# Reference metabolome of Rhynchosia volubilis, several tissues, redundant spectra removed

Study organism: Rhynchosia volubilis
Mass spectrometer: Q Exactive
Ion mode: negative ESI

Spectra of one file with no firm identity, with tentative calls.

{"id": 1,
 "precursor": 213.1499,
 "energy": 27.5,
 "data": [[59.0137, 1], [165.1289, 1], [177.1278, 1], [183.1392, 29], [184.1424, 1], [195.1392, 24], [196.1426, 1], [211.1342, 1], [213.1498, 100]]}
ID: Neutral losses: H2O to 195.1392, CH2O to 183.1392. Main product ions: 195.1392 C12H19O2-, 183.1392 C11H19O2-. Likely formula C12H22O3 ([M-H]-, ion C12H21O3-).

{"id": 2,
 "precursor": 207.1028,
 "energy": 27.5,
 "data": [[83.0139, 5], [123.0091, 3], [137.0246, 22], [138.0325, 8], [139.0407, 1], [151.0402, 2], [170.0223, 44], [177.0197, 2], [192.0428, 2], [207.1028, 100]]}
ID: Assigned ions: 151.0402 C8H7O3-, 137.0246 C7H5O3-, 83.0139 C4H3O2-. The ion is C12H15O3-.

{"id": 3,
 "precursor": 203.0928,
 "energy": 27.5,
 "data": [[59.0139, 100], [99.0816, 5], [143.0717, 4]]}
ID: Likely formula C9H16O5 ([M-H]-, ion C9H15O5-).

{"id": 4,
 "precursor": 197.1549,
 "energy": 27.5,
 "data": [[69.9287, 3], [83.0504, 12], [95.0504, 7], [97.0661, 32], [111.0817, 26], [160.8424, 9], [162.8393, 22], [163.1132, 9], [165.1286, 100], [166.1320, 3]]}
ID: Neutral losses: CH4O to 165.1286. Probably FA 11:1 methyl ester, C12H22O2, as [M-H]-.

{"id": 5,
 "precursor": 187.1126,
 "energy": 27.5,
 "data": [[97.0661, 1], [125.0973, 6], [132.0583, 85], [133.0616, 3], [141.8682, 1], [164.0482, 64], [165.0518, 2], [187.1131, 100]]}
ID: Likely formula C13H16O ([M-H]-, ion C13H15O-).
Chance of each structure for C13H16O [M-H]-: 12% 4-ethenyl-2-(3-methylbut-2-enyl)phenol, C=Cc1ccc(O)c(CC=C(C)C)c1 | 3% 1-[3-(3-methylbut-2-enyl)phenyl]ethanone, CC(=O)c1cccc(CC=C(C)C)c1 (in silico) | 85% something else

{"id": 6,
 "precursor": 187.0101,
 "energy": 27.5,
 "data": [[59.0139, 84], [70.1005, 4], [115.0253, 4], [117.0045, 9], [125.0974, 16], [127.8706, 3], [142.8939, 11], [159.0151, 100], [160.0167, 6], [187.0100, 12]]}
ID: Neutral losses: CO to 159.0151. No formula scored well. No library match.

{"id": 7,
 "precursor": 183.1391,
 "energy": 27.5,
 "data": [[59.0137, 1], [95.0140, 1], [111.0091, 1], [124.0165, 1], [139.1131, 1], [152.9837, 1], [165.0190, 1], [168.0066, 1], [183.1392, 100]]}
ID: Fragment formulas: 139.1131 C9H15O-, 59.0137 C2H3O2-. The ion is C11H19O2-.

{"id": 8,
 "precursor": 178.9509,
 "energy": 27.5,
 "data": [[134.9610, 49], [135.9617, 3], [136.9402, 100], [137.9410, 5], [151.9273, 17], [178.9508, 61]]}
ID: Likely inorganic or metal-containing ion.

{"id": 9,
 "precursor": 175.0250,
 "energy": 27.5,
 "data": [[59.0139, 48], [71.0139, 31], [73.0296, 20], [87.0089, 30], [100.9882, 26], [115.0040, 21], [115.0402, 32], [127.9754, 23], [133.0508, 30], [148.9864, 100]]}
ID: Neutral losses: C2H4O2 to 115.0040. Assigned ions: 100.9882 C3HO4-, 87.0089 C3H3O3-, 71.0139 C3H3O2-, 59.0139 C2H3O2-. The ion is C6H7O6-.

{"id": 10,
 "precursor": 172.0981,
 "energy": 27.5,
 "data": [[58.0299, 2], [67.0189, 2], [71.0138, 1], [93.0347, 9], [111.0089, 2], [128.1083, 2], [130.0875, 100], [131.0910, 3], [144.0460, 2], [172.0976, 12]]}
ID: Neutral losses: C2H2O to 130.0875. [M-H]- of C8H15NO3; a weak lead is N-acetyl-l-leucine, CC(=O)NC(CC(C)C)C(=O)O or something close to it. Class: Carboxylic acids and derivatives.
Chance of each structure for C8H15NO3 [M-H]-: 52% N-acetyl-l-leucine, CC(=O)NC(CC(C)C)C(=O)O | 19% N-Acetyl-allo-isoleucine, CCC(C)C(NC(C)=O)C(=O)O | 29% something else

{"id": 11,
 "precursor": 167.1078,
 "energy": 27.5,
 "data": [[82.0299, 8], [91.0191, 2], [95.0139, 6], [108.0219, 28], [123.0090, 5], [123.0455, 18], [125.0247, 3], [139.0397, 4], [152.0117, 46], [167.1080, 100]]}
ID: By mass alone: 123.0455 C7H7O2-, 95.0139 C5H3O2-. No formula scored well. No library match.

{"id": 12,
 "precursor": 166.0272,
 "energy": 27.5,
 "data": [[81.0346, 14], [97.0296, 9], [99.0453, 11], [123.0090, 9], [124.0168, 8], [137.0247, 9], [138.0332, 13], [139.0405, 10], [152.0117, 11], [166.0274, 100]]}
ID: Neutral losses: CO to 138.0332, C2H2O to 124.0168. By mass alone: 99.0453 C5H7O2-, 97.0296 C5H5O2-. Ranked ion formulas (unconfirmed): C4H9NO4P-, score 0.35. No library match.

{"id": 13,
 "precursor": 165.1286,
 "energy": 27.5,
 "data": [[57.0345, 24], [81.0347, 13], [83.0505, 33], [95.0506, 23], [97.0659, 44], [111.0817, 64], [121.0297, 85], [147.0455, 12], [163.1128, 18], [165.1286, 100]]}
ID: Neutral losses: C5H8 to 97.0659. Likely formula C11H18O ([M-H]-, ion C11H17O-).

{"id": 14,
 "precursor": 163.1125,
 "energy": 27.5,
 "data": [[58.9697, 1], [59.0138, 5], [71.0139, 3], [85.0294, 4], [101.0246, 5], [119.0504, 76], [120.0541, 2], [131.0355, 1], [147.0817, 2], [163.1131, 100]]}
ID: Tentative composition C11H15O-.

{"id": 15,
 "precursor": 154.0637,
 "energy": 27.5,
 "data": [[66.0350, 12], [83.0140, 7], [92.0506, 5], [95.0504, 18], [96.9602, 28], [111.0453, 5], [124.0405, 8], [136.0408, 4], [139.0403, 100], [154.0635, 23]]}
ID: By mass alone: 139.0403 C7H7O3-, 124.0405 C6H6NO2-, 95.0504 C6H7O-, 92.0506 C6H6N-, 83.0140 C4H3O2-, 66.0350 C4H4N-. Ranked ion formulas (unconfirmed): C4H13NO3P-, score 0.37. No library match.

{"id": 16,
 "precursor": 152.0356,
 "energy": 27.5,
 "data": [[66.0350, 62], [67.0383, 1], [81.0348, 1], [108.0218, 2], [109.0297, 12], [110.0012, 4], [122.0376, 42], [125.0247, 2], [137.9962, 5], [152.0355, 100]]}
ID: Neutral losses: HNCO to 109.0297, C3H2O3 to 66.0350. Tentatively 4-nitro-m-cresol, Cc1cc(O)ccc1[N+](=O)[O-] (C7H7NO3, [M-H]-).
Chance of each structure for C7H7NO3 [M-H]-: 50% 4-nitro-m-cresol, Cc1cc(O)ccc1[N+](=O)[O-] | 50% something else

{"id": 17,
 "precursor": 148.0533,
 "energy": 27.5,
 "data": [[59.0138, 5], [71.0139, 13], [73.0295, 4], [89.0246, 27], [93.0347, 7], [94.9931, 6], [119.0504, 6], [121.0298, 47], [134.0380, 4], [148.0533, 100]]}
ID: By mass alone: 93.0347 C6H5O-. No formula scored well. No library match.

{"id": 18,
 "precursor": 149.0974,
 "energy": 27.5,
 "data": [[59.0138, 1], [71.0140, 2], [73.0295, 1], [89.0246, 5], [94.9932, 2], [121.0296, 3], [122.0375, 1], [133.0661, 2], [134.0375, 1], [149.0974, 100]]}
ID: Likely formula C10H14O ([M-H]-, ion C10H13O-).

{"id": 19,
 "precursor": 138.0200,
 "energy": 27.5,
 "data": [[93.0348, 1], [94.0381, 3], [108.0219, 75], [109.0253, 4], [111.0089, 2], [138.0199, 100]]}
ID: Ranked ion formulas (unconfirmed): C6H4NO3-, score 0.57. The first would be C6H5NO3 as [M-H]-. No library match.

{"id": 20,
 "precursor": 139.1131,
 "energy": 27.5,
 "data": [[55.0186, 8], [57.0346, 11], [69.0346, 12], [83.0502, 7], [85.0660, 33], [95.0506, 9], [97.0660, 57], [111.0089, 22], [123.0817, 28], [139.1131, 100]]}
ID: Neutral losses: C3H6 to 97.0660, C4H8 to 83.0502. Fragments: 123.0817 C8H11O-, 97.0660 C6H9O-, 95.0506 C6H7O-, 85.0660 C5H9O-, 69.0346 C4H5O-, 57.0346 C3H5O-. Likely formula C9H16O ([M-H]-, ion C9H15O-).
Chance of each structure for C9H16O [M-H]-: 9% 7-methyloct-6-en-4-one, CCCC(=O)CC=C(C)C | 4% 4-Isopropylcyclohexanone, CC(C)C1CCC(=O)CC1 | 87% something else

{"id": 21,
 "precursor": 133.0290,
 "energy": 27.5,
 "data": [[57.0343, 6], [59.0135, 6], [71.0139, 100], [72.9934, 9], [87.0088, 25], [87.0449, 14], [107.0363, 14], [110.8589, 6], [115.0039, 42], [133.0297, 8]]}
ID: By mass alone: 71.0139 C3H3O2-, 57.0343 C3H5O-. No formula scored well. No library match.

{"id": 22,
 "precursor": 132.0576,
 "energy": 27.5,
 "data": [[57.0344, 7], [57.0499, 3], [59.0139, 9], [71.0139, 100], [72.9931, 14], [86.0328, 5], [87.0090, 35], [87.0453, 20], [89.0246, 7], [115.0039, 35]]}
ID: No formula scored well. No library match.

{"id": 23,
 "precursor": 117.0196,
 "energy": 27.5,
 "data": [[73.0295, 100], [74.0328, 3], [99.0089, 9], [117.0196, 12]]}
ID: Neutral losses: CO2 to 73.0295. [M-H]- of C4H6O4, probably Succinic acid, O=C(O)CCC(=O)O.
Chance of each structure for C4H6O4 [M-H]-: 73% Succinic acid, O=C(O)CCC(=O)O | 27% something else

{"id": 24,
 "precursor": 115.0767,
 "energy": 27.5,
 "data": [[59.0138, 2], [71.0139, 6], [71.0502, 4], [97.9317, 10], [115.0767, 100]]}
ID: Neutral losses: C4H8 to 59.0138. Assigned ions: 71.0502 C4H7O-, 71.0139 C3H3O2-, 59.0138 C2H3O2-. The ion is C6H11O2-.

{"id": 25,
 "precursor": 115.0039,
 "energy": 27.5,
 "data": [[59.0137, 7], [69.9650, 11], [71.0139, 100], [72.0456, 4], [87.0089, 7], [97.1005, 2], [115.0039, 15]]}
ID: Neutral losses: CO2 to 71.0139. [M-H]- of C4H4O4, probably Fumaric acid, O=C(O)C=CC(=O)O.
Chance of each structure for C4H4O4 [M-H]-: 79% Fumaric acid, O=C(O)C=CC(=O)O | 21% something else

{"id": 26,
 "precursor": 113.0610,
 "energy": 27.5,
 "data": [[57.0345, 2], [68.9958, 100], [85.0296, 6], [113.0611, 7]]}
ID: Likely formula C6H10O2 ([M-H]-, ion C6H9O2-). Much of the strong signal is not assigned to this ion.

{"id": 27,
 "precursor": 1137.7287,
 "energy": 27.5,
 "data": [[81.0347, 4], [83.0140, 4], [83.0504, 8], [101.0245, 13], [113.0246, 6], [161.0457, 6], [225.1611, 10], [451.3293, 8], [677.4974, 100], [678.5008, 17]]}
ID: By mass alone: 161.0457 C6H9O5-, 113.0246 C5H5O3-, 101.0245 C4H5O3-, 83.0504 C5H7O-. No formula scored well. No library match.

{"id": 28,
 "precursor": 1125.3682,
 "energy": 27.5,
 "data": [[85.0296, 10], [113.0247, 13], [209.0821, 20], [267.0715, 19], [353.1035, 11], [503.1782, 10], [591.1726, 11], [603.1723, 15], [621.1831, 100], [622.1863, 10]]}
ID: By mass alone: 113.0247 C5H5O3-, 85.0296 C4H5O2-. No formula scored well. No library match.

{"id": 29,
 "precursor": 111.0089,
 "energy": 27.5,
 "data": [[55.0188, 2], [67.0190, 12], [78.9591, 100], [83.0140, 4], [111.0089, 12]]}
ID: Neutral losses: CO2 to 67.0190. Likely formula C5H4O3 ([M-H]-, ion C5H3O3-). Much of the strong signal is not assigned to this ion.

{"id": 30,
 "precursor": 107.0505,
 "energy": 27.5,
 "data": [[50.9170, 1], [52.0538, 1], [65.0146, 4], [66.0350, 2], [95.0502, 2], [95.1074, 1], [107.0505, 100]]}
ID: By mass alone: 66.0350 C4H4N-. No formula scored well. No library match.
